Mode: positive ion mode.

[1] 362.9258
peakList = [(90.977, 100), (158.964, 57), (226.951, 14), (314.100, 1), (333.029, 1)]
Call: Reads as salt cluster ion (C5H5O10Na6+). Confidence 0.94. tR 12.5 min.

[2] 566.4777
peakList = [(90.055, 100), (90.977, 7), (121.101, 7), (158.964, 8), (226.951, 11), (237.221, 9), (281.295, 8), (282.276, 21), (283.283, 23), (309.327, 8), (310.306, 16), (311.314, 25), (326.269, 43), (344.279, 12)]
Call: C34H64NO5+; most likely C34H63NO5 as [M+H]+. No structure assigned. tR 12.5 min.

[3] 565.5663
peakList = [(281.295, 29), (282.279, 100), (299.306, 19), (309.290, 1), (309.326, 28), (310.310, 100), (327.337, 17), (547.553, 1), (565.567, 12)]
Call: [M+H]+ of C36H72N2O2; probably N-[2-(hexadecanoylamino)ethyl]octadecanamide, CCCCCCCCCCCCCCCCCC(=O)NCCNC(=O)CCCCCCCCCCCCCCC or a near isomer. Likely class: Fatty Acyls. Confidence 0.73. tR 12.6 min.
Peaks: 565.567 C36H73N2O2+ (precursor); 299.306 C18H39N2O+; 282.279 C18H36NO+; 281.295 C18H37N2+
Structure candidates for C36H72N2O2 [M+H]+, most likely first: N-[2-(hexadecanoylamino)ethyl]octadecanamide, CCCCCCCCCCCCCCCCCC(=O)NCCNC(=O)CCCCCCCCCCCCCCC: 0.73; none of these: 0.27

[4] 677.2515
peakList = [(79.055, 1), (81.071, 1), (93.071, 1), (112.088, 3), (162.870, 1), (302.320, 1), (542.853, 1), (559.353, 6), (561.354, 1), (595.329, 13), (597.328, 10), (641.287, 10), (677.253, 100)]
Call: By mass alone: 112.088 C5H10N3+, 93.071 C7H9+, 81.071 C6H9+, 79.055 C6H7+. No formula scored well. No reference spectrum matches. tR 12.6 min.

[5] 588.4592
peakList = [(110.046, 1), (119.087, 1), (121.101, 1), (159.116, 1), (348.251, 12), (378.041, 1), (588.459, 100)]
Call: Ion formula probably C34H63NNaO5+. This scan alone may not settle the call. tR 12.6 min.

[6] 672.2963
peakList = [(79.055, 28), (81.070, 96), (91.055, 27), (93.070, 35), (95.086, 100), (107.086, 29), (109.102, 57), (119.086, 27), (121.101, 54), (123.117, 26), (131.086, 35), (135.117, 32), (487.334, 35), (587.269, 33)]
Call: By mass alone: 135.117 C10H15+, 131.086 C10H11+, 123.117 C9H15+, 119.086 C9H11+, 109.102 C8H13+, 107.086 C8H11+, 95.086 C7H11+, 93.070 C7H9+, 91.055 C7H7+, 81.070 C6H9+, 79.055 C6H7+. Commonly read as 91.055 (benzyl or tropylium), though other structures fit. No formula scored well. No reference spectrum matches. tR 12.6 min.

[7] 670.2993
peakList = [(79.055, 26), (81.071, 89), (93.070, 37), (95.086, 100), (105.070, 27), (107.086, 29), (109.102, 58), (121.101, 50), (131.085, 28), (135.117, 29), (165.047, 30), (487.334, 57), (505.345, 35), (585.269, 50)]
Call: By mass alone: 135.117 C10H15+, 109.102 C8H13+, 107.086 C8H11+, 105.070 C8H9+, 95.086 C7H11+, 93.070 C7H9+, 81.071 C6H9+. No formula scored well. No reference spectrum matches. tR 12.6 min.

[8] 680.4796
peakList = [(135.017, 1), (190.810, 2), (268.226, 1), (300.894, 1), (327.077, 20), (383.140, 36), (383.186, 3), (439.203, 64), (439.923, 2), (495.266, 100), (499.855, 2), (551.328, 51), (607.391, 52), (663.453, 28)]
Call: Likely Tris(2,4-di-tert-butylphenyl)phosphate, CC(C)(C)c1ccc(OP(=O)(Oc2ccc(C(C)(C)C)cc2C(C)(C)C)Oc2ccc(C(C)(C)C)cc2C(C)(C)C)c(C(C)(C)C)c1 (C42H63O4P, [M+NH4]+). tR 12.6 min.

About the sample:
Source given for the study: environmental samples
MS platform: Q Exactive
Preparation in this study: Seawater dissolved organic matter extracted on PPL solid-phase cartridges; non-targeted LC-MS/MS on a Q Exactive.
This injection: setting: California Current Ecosystem, summer 2019; extract: PPL solid-phase extraction; material: seawater dissolved organic matter, PPL extract
Dataset: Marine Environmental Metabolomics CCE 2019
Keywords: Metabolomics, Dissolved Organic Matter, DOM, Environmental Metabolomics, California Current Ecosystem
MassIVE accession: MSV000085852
